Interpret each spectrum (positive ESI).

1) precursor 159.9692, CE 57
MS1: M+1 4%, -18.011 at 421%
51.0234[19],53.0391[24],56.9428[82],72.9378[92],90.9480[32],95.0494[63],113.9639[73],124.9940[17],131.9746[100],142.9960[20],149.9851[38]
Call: Likely iron adduct ion: FeC3H6NO3+. Eluted at 128 s.

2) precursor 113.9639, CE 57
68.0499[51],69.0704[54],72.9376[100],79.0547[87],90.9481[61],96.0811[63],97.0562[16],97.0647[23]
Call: Likely iron adduct ion: FeC2H4NO+. The spectrum may be mixed. Eluted at 128 s.

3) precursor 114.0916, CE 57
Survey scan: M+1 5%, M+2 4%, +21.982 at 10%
68.0502[8] [C4H6N+],69.0705[10] [C5H9+],72.0813[3] [C4H10N+],72.9378[14],79.0547[12] [C6H7+],90.9482[11],96.0810[7] [C6H10N+],110.1331[3],114.0917[100] [C6H12NO+ (precursor)]
Call: Likely formula C6H11NO ([M+H]+, ion C6H12NO+). Eluted at 128 s.
Candidates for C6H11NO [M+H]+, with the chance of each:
- 29% Caprolactam, OC1=NCCCCC1
- 3% cyclopentanecarboxamide, NC(=O)C1CCCC1
- 3% 2-hydroxyhexanenitrile, CCCCC(O)C#N
- 65% not listed

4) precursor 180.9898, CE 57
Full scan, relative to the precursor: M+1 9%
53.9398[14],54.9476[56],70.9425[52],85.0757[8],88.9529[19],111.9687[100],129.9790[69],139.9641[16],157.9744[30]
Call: Reads as inorganic or metal-containing ion. Eluted at 129 s.

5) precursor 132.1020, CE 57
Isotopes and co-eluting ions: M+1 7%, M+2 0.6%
69.0702[6] [C5H9+],86.0969[100] [C5H12N+],90.9035[7]
Call: Likely formula C6H13NO2 ([M+H]+, ion C6H14NO2+). Eluted at 129 s.
Candidates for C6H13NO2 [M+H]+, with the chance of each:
- 30% Norleucine, CCCCC(N)C(=O)O
- 8% Leucine, CC(C)CC(N)C(=O)O
- 62% not listed

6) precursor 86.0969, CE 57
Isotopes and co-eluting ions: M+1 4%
56.0501[9] [C3H6N+],57.0580[17],58.0657[5] [C3H8N+],69.0341[23],69.0705[42] [C5H9+],86.0970[100] [C5H12N+ (precursor)]
Call: Likely formula C5H11N ([M+H]+, ion C5H12N+). Eluted at 130 s.
Candidates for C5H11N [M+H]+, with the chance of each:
- 39% Piperidine, C1CCNCC1
- 10% 3-methylbutan-1-imine, CC(C)CC=N
- 4% 2-methylbutan-1-imine, CCC(C)C=N
- 47% not listed

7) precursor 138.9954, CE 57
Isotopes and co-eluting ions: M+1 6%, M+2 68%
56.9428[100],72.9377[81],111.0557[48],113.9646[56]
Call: Reads as inorganic or metal-containing ion. Eluted at 130 s.

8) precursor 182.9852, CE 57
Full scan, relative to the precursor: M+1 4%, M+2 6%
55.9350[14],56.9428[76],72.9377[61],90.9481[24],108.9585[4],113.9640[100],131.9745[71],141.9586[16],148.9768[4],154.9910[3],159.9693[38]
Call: Reads as inorganic or metal-containing ion. Eluted at 130 s.

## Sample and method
Instrument: Thermo Q Exactive HF hybrid Orbitrap
Run type: blank
Data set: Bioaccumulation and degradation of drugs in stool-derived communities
